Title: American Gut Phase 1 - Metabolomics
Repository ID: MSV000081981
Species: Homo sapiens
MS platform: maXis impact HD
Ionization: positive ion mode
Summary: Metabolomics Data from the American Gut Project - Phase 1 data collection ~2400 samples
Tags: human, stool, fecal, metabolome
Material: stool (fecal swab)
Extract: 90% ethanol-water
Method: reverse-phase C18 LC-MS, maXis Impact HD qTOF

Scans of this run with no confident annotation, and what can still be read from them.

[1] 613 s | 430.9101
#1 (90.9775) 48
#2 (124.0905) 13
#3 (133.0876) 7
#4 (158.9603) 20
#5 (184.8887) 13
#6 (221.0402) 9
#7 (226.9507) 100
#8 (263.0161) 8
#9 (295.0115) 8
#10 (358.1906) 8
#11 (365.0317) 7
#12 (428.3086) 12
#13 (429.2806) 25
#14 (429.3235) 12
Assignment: Reads as inorganic or metal-containing ion. This scan alone may not settle the call. (p = 0.51)

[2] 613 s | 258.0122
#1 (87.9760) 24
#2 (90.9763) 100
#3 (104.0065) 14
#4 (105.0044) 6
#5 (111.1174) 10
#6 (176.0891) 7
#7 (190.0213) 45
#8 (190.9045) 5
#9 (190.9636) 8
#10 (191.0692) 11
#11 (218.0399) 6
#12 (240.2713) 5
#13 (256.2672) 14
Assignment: Reads as inorganic or metal-containing ion. (p = 0.80)

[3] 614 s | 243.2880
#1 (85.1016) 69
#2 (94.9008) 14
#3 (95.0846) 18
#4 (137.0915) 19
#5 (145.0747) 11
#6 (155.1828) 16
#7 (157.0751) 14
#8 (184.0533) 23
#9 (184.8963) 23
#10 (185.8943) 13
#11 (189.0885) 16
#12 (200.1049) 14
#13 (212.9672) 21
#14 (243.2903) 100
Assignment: Formula: undetermined. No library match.

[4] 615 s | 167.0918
#1 (80.9461) 4
#2 (81.0362) 4
#3 (84.0416) 4
#4 (124.0867) 100 <C6H10N3+>
#5 (125.0721) 7
#6 (125.0894) 20
#7 (127.0659) 5
#8 (148.0904) 5
Assignment: Ion formula probably C7H11N4O+. This scan alone may not settle the call. (p = 0.72)

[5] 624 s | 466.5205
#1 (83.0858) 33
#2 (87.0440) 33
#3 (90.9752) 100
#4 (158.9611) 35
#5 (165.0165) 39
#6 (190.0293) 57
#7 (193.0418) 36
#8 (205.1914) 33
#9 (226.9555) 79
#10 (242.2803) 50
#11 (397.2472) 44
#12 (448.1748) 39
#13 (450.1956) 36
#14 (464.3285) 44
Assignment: By mass alone: 87.0440 C4H7O2+, 83.0858 C6H11+. Formula: undetermined. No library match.
